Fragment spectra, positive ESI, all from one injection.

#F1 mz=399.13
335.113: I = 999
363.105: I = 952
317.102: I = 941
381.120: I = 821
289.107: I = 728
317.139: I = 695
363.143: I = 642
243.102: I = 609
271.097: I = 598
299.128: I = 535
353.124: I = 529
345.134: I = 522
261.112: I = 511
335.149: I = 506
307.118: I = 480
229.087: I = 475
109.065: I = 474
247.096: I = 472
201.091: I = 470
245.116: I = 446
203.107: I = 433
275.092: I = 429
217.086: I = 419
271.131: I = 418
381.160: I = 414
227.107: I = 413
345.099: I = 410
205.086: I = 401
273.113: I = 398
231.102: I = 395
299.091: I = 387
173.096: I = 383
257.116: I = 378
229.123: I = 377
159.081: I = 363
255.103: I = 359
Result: Probably not a sample metabolite as such: calcium adduct ion, CaC15H28O8Na+. Observed at 3.7 min.

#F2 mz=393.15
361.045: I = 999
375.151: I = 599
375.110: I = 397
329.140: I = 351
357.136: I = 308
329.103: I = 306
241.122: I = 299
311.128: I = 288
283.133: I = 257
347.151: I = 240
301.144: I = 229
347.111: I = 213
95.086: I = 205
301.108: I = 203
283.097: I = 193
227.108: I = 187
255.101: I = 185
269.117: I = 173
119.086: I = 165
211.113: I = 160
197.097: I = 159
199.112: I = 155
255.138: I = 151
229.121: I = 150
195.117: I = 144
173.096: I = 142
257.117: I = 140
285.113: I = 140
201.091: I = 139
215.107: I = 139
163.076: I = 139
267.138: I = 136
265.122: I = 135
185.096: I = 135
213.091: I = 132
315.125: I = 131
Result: Likely metal adduct ion. Observed at 3.8 min.

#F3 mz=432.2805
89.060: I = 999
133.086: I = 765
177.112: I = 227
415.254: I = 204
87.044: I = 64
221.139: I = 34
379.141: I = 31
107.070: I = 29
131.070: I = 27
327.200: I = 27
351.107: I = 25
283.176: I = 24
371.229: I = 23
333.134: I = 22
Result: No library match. No formula scored well. Small ions: 133.086 C6H13O3+, 89.060 C4H9O2+, 87.044 C4H7O2+. Possible markers: 133.086 (polyethylene glycol unit), 89.060 (polyethylene glycol unit). Observed at 3.8 min.

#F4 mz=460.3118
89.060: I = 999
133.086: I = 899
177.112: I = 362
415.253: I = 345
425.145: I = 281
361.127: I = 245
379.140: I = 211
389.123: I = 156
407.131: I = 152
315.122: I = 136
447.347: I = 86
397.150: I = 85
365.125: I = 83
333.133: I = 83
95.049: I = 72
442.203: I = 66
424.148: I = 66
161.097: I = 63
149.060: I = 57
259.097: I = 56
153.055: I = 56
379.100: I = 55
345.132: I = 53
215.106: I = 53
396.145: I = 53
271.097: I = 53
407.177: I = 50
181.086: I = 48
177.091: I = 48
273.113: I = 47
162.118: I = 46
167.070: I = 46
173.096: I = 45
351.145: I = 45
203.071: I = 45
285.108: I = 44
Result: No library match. No formula scored well. Small ions: 153.055 C8H9O3+, 133.086 C6H13O3+, 95.049 C6H7O+, 89.060 C4H9O2+. Possible markers: 133.086 (polyethylene glycol unit), 89.060 (polyethylene glycol unit). Observed at 3.8 min.

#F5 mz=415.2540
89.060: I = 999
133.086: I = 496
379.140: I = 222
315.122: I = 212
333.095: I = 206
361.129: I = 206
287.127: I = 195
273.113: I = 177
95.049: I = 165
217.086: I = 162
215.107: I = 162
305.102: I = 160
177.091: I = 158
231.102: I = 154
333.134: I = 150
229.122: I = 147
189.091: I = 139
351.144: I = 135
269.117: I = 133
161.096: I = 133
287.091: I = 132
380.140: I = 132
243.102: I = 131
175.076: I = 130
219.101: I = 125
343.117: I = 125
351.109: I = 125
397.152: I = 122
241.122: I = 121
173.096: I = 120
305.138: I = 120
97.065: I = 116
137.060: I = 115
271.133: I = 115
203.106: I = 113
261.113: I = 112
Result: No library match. No formula scored well. Small ions: 133.086 C6H13O3+, 97.065 C6H9O+, 95.049 C6H7O+, 89.060 C4H9O2+. Possible markers: 133.086 (polyethylene glycol unit), 89.060 (polyethylene glycol unit). Observed at 3.8 min.

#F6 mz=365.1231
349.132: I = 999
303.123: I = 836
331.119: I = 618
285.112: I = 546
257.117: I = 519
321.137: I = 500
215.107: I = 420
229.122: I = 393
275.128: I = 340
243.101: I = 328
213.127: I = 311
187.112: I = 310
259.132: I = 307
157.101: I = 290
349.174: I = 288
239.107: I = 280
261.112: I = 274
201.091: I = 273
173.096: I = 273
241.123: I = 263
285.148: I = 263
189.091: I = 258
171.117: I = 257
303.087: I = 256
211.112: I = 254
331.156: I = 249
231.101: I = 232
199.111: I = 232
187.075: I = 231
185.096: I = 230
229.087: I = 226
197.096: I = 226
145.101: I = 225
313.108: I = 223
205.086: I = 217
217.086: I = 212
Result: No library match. No formula scored well. Small ions: 171.117 C13H15+. Observed at 3.8 min.

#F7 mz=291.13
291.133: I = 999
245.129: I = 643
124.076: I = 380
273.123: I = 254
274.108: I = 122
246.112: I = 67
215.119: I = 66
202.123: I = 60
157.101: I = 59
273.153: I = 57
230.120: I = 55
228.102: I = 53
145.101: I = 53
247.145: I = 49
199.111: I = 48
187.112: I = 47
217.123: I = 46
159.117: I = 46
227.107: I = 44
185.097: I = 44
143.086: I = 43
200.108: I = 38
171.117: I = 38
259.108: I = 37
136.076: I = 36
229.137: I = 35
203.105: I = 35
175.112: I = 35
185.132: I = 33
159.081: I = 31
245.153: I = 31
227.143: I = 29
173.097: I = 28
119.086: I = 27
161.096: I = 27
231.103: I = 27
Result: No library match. No formula scored well. Small ions: 124.076 C7H10NO+. Observed at 3.8 min.

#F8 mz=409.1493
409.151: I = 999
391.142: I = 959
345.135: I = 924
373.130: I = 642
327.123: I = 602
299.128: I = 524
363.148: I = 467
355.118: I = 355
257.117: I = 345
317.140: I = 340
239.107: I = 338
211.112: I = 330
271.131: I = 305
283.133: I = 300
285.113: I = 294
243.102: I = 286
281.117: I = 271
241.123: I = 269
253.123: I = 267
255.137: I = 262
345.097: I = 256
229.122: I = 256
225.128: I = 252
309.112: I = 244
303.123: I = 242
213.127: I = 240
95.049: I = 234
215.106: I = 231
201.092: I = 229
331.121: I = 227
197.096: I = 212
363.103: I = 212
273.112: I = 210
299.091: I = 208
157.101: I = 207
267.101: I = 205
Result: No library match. No formula scored well. Small ions: 95.049 C6H7O+. Observed at 3.9 min.

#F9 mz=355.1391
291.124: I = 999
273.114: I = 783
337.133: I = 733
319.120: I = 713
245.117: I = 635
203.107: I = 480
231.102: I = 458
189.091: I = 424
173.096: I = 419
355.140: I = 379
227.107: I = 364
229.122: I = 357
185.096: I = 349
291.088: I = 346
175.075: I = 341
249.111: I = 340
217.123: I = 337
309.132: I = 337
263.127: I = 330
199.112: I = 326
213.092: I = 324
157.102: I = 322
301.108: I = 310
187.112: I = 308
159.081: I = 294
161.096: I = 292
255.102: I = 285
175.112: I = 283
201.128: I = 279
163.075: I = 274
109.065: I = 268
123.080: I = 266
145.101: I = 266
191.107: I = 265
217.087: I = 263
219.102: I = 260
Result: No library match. No formula scored well. Small ions: 123.080 C8H11O+, 109.065 C7H9O+. Observed at 3.9 min.

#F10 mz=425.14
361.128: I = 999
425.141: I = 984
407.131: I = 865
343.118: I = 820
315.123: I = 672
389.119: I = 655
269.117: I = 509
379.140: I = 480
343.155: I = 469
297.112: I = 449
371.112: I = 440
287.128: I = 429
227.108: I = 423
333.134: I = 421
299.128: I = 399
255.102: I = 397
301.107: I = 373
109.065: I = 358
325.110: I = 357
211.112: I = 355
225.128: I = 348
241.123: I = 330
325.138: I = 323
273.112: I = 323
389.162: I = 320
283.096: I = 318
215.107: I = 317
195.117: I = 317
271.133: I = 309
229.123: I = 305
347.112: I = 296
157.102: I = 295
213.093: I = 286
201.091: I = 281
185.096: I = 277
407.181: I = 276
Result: Probably not a sample metabolite as such: calcium adduct ion, CaC15H31NO8S+. A better scan would help confirm this. Observed at 3.9 min.

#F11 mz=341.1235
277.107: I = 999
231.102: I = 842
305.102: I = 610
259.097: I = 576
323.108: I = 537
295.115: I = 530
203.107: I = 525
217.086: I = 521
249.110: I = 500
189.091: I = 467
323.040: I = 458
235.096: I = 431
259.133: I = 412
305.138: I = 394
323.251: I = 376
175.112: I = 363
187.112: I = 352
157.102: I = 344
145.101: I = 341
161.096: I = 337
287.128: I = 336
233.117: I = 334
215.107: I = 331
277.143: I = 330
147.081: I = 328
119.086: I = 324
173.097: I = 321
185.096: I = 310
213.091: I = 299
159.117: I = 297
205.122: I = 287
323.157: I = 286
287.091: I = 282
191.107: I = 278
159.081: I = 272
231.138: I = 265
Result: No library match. No formula scored well. Small ions: 119.086 C9H11+. Observed at 3.9 min.

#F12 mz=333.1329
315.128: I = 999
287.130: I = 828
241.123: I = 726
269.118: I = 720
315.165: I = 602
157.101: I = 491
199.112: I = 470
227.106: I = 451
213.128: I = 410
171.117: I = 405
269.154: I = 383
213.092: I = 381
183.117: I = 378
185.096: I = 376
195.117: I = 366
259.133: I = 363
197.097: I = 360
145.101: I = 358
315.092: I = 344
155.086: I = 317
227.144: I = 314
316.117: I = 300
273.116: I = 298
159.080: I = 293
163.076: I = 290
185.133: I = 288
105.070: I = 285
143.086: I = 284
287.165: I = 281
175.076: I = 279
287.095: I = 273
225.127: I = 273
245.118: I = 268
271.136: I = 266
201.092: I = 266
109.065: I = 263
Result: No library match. No formula scored well. Small ions: 171.117 C13H15+, 155.086 C12H11+, 143.086 C11H11+, 109.065 C7H9O+, 105.070 C8H9+. Observed at 3.9 min.

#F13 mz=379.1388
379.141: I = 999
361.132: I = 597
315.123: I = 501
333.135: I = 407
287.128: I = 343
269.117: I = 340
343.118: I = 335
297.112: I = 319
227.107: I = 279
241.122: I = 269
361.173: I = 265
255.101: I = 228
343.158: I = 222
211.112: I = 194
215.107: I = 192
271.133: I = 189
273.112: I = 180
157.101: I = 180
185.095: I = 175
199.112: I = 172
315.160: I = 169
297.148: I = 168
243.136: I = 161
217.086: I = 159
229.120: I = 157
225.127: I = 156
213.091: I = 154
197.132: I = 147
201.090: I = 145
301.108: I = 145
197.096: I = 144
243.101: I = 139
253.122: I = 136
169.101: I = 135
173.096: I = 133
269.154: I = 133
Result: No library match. No formula scored well. Small ions: 169.101 C13H13+. Observed at 3.9 min.

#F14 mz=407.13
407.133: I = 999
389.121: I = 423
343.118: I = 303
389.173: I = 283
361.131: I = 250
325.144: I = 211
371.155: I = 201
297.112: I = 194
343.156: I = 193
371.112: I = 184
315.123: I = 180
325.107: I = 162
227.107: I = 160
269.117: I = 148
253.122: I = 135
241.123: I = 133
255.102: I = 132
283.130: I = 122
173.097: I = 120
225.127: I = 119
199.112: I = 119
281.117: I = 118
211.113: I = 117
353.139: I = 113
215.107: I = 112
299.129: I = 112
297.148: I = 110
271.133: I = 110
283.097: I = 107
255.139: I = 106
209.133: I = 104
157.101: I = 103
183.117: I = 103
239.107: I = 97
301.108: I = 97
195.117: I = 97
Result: Probably not a sample metabolite as such: calcium adduct ion, CaC18H27N2O4S+. Observed at 4.0 min.

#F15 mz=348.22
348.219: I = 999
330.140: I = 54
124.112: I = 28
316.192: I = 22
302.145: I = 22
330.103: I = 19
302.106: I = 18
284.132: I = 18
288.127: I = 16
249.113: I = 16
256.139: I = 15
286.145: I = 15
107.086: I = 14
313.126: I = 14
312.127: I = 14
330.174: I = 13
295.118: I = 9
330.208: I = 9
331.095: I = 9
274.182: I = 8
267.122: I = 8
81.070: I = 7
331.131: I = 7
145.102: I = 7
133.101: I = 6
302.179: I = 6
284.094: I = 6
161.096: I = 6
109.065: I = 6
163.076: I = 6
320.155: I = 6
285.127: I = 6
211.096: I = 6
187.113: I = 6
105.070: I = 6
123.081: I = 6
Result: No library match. No formula scored well. Small ions: 133.101 C10H13+, 124.112 C8H14N+, 109.065 C7H9O+, 105.070 C8H9+, 81.070 C6H9+. Observed at 4.0 min.

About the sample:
Source given for the study: environmental samples
Acquired on: Q Exactive
Preparation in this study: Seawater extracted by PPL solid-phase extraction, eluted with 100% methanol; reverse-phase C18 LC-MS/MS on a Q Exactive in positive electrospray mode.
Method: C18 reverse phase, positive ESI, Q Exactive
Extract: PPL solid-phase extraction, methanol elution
Material: seawater dissolved organic matter
Study: Marine Environmental Metabolomics CCE 2017
